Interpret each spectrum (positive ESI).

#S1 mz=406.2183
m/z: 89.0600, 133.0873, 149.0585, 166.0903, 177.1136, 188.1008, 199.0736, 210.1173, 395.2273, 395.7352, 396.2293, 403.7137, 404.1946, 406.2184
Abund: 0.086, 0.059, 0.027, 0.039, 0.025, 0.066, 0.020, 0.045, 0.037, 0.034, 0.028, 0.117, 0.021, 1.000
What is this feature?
Ion formula probably C20H33NNaO6+. This ion alone may not settle the call. Retention 184 s.

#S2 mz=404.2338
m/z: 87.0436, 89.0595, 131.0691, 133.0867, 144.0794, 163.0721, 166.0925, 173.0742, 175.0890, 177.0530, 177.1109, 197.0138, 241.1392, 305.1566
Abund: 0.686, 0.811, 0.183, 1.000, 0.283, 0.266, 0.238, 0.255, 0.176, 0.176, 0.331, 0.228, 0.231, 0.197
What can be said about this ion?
Fragments with one fitting formula: 133.0867 C6H13O3+, 89.0595 C4H9O2+, 87.0436 C4H7O2+. Possible markers: 133.0867 (polyethylene glycol unit), 89.0595 (polyethylene glycol unit). Retention 182 s.

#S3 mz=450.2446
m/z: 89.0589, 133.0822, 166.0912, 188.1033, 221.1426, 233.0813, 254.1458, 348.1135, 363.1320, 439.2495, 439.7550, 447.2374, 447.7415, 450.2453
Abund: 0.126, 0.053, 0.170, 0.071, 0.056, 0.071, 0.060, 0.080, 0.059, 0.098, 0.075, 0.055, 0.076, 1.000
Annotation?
Ion formula probably C22H37NNaO7+. This ion alone may not settle the call. Retention 190 s.

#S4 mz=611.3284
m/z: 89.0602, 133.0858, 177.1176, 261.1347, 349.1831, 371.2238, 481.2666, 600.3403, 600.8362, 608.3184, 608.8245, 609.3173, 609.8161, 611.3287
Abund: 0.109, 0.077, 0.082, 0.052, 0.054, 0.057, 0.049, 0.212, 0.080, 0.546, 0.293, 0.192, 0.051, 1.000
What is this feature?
Ion formula probably C26H52NaO14+. This ion alone may not settle the call. Retention 192 s.

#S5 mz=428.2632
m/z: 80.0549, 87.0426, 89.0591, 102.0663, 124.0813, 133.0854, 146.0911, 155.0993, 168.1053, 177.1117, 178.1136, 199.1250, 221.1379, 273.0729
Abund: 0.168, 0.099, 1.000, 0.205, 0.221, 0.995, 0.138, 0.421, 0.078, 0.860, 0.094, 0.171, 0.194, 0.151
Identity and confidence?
Ion formula probably C22H38NO7+. This scan alone may not settle the call. Confidence 0.81. Retention 190 s.
Peaks: m/z 221.1379 C10H21O5+ | m/z 177.1117 C8H17O4+ | m/z 133.0854 C6H13O3+ | m/z 89.0591 C4H9O2+

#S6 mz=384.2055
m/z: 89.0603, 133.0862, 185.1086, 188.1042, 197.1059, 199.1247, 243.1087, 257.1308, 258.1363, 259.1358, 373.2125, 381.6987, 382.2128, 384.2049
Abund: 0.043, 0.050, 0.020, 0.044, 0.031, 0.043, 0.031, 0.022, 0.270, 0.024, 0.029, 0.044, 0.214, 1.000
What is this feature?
Fragments with one fitting formula: 133.0862 C6H13O3+, 89.0603 C4H9O2+. Possible markers: 133.0862 (polyethylene glycol unit), 89.0603 (polyethylene glycol unit). Retention 181 s.

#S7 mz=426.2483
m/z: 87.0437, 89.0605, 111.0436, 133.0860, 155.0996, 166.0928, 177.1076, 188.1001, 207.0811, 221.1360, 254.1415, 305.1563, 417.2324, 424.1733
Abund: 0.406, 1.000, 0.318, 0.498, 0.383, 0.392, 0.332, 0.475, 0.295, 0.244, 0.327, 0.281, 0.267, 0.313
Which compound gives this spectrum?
Ion formula probably C22H36NO7+. Retention 186 s.

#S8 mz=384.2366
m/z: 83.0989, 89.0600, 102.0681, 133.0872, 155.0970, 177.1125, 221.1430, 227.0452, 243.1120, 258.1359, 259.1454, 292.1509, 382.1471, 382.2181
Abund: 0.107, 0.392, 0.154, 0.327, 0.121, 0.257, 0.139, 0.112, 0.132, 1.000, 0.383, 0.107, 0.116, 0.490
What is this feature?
Ion formula probably C20H34NO6+. This scan alone may not settle the call. Retention 185 s.

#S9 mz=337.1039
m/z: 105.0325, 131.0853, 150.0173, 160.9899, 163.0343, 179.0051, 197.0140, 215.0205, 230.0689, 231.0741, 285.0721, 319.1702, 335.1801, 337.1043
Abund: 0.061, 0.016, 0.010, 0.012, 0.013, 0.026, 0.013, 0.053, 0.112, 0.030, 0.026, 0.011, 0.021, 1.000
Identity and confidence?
Ion formula probably C18H18NaO5+. This scan alone may not settle the call. Retention 192 s.

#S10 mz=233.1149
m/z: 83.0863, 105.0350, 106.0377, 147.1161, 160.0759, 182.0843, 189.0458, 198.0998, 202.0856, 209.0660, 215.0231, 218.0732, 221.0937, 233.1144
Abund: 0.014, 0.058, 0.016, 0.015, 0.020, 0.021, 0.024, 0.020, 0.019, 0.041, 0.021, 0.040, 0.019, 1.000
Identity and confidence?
Ion formula probably C12H18NaO3+. This scan alone may not settle the call. Retention 185 s.

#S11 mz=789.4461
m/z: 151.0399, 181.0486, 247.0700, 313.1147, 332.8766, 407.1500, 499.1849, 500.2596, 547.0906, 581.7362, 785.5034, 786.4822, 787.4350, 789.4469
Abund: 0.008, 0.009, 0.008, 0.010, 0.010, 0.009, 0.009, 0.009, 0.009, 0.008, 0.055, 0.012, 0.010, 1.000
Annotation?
Ion formula probably C34H70NaO18+. This ion alone may not settle the call. Retention 184 s.

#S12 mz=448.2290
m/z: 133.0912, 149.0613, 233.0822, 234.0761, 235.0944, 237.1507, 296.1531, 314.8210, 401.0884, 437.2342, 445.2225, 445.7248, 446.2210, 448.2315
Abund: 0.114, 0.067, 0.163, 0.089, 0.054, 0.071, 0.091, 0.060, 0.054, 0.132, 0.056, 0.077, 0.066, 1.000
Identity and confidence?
Ion formula probably C22H35NNaO7+. This ion alone may not settle the call. Retention 186 s.

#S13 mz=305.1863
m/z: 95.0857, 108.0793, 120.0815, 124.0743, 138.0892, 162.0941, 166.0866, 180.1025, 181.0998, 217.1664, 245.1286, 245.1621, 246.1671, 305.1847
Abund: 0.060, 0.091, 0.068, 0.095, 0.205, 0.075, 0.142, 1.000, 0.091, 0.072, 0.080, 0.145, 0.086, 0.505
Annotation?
C17H25N2O3+; most likely C17H24N2O3 as [M+H]+. No structure assigned. This scan alone may not settle the call. Confidence 0.75. Retention 185 s.
Peaks: m/z 305.1847 C17H25N2O3+ precursor | m/z 245.1286 C14H17N2O2+ (loss of C3H8O) | m/z 180.1025 C10H14NO2+ (loss of C7H11NO) | m/z 166.0866 C9H12NO2+ (loss of C8H13NO) | m/z 120.0815 C8H10N+ (loss of C9H15NO3) | m/z 95.0857 C7H11+

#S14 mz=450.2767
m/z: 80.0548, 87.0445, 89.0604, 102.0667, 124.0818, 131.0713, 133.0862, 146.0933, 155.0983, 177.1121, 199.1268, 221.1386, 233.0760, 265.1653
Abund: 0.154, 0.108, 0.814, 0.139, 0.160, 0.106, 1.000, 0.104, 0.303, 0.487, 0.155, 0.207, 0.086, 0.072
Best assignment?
Fragments with one fitting formula: 133.0862 C6H13O3+, 89.0604 C4H9O2+, 87.0445 C4H7O2+. Possible markers: 133.0862 (polyethylene glycol unit), 89.0604 (polyethylene glycol unit). Retention 193 s.

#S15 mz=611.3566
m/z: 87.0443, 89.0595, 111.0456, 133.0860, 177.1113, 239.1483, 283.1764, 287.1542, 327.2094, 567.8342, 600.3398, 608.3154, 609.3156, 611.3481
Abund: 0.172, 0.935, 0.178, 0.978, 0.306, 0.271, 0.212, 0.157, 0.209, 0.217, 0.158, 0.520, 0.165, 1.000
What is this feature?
Fragments with one fitting formula: 133.0860 C6H13O3+, 89.0595 C4H9O2+, 87.0443 C4H7O2+. Possible markers: 133.0860 (polyethylene glycol unit), 89.0595 (polyethylene glycol unit). Retention 194 s.

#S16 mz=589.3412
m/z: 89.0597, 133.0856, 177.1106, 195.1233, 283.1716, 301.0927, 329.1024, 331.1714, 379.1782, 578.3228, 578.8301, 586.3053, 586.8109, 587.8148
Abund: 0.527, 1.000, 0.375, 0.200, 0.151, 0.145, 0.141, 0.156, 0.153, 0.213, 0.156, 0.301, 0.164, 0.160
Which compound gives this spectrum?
Ion formula probably C26H53O14+. This scan alone may not settle the call. Retention 191 s.

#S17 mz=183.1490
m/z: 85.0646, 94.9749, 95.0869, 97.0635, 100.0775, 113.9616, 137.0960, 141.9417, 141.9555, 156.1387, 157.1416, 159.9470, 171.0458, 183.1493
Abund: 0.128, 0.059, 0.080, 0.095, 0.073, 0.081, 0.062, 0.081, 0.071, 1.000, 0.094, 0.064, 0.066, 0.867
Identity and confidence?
C10H19N2O+; most likely C10H18N2O as [M+H]+. No structure assigned. Confidence 0.82. Retention 186 s.
Peaks: m/z 183.1493 C10H19N2O+ precursor | m/z 156.1387 C9H18NO+ (loss of HCN) | m/z 137.0960 C9H13O+ (loss of CH6N2) | m/z 85.0646 C5H9O+ (loss of C5H10N2)

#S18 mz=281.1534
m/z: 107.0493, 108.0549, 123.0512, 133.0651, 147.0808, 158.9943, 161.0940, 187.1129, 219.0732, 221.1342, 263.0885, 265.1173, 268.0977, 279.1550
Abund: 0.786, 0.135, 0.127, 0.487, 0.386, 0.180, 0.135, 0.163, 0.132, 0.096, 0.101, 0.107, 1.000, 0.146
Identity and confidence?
Ion formula probably C19H21O2+. Retention 182 s.

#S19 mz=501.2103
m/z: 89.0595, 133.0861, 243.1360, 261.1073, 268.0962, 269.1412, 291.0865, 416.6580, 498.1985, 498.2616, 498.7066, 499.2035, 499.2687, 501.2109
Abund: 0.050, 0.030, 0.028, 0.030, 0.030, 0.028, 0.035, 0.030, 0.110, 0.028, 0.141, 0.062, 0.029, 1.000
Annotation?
Ion formula probably C25H34NaO9+. This scan alone may not settle the call. Retention 181 s.

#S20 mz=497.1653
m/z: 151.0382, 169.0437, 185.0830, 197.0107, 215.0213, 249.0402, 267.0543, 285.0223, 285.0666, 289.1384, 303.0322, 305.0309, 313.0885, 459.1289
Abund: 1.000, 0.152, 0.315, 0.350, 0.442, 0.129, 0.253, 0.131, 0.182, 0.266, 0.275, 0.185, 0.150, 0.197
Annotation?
Ion formula C23H29O12+; adduct and structure open. This scan alone may not settle the call. Some main peaks are unassigned, so the spectrum may be mixed. Retention 191 s.

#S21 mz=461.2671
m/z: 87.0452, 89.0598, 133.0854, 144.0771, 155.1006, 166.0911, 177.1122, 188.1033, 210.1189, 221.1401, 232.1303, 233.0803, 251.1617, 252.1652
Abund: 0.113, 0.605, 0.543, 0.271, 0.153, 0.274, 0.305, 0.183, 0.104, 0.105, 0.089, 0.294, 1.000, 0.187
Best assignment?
Ion formula probably C25H37N2O6+. This scan alone may not settle the call. Confidence 0.64. Retention 193 s.
Peaks: m/z 233.0803 C13H13O4+

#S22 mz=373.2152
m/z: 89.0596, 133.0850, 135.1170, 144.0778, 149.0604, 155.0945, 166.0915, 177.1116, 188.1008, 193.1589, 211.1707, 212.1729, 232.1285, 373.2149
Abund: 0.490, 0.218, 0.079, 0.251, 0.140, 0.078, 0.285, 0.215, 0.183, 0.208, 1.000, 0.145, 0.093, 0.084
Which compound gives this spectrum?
Fragments with one fitting formula: 135.1170 C10H15+, 89.0596 C4H9O2+. Possible markers: 89.0596 (polyethylene glycol unit). Retention 180 s.

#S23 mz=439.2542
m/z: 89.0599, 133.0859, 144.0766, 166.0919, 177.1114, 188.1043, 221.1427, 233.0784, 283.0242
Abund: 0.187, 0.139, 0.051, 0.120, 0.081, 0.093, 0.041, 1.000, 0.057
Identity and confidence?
Fragments with one fitting formula: 144.0766 C5H10N3O2+, 89.0599 C4H9O2+. Possible markers: 89.0599 (polyethylene glycol unit). Retention 190 s.

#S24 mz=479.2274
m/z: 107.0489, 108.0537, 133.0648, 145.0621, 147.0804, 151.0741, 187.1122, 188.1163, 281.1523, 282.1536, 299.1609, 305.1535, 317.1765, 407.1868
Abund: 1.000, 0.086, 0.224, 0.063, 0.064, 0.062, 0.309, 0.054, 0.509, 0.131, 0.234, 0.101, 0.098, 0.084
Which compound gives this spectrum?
Tentatively OCC1OC(OC(CCc2ccc(O)cc2)CC(O)CCc2ccc(O)cc2)C(O)C(O)C1O or a related isomer (C25H34O9, [M+H]+). Confidence 0.52. Retention 181 s.
Peaks: m/z 407.1868 C25H27O5+ (loss of H8O4) | m/z 317.1765 C19H25O4+ (loss of C6H10O5) | m/z 281.1523 C19H21O2+ (loss of C6H14O7) | m/z 187.1122 C13H15O+ | m/z 147.0804 C10H11O+ | m/z 133.0648 C9H9O+ | m/z 107.0489 C7H7O+
Structure candidates for C25H34O9 [M+H]+, most likely first: OCC1OC(OC(CCc2ccc(O)cc2)CC(O)CCc2ccc(O)cc2)C(O)C(O)C1O: 0.32 | OCC1OC(OC(CCc2ccc(O)cc2)C(O)CCCc2ccc(O)cc2)C(O)C(O)C1O: 0.04 | other: 0.64

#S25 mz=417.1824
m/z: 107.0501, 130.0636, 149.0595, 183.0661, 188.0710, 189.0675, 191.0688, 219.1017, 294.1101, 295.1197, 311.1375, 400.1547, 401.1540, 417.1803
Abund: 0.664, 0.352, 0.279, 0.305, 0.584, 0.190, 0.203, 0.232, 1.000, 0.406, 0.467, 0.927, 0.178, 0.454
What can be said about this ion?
C25H25N2O4+; most likely C25H24N2O4 as [M+H]+. No structure assigned. This scan alone may not settle the call. Confidence 0.77. Retention 194 s.
Peaks: m/z 417.1803 C25H25N2O4+ precursor | m/z 400.1547 C25H22NO4+ (loss of NH3) | m/z 311.1375 C18H19N2O3+ (loss of C7H6O) | m/z 295.1197 C18H17NO3+• | m/z 219.1017 C13H15O3+ (loss of C12H10N2O) | m/z 188.0710 C11H10NO2+ | m/z 183.0661 C9H11O4+ | m/z 149.0595 C9H9O2+ | m/z 107.0501 C7H7O+

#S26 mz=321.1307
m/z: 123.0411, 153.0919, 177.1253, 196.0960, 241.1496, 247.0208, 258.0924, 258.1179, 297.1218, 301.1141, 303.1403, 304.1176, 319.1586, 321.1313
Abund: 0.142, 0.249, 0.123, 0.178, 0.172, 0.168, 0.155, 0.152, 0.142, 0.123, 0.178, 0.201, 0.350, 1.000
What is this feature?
Fragments with one fitting formula: 153.0919 C9H13O2+. Retention 183 s.

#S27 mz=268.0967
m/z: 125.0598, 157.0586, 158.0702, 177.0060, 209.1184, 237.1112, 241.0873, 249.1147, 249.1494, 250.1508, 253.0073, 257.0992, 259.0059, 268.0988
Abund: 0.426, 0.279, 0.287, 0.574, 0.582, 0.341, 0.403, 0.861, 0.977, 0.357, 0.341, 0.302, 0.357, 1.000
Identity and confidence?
Ion formula probably C16H14NO3+. This scan alone may not settle the call. Retention 181 s.

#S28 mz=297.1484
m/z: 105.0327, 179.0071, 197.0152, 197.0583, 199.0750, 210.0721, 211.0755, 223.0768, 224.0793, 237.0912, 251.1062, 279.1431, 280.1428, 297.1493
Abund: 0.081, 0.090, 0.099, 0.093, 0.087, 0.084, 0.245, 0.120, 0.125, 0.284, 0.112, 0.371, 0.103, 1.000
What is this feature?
Ion formula C19H21O3+; adduct and structure open. Retention 190 s.

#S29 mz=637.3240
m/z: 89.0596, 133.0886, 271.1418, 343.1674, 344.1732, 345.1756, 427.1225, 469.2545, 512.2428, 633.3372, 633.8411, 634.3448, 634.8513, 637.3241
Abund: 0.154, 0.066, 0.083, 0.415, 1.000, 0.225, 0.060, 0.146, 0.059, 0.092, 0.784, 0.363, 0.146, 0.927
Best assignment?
Ion formula probably C34H45N4O8+. This ion alone may not settle the call. Confidence 0.70. Retention 193 s.
Peaks: m/z 637.3241 C34H45N4O8+ precursor | m/z 512.2428 C32H34NO5+ (loss of C2H11N3O3) | m/z 469.2545 C23H37N2O8+ (loss of C11H8N2) | m/z 427.1225 C20H19N4O7+ | m/z 344.1732 C19H24N2O4+•

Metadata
Source: Homo sapiens
Instrument: maXis
Sample metadata: material: feces
Dataset: Danone fermentation study
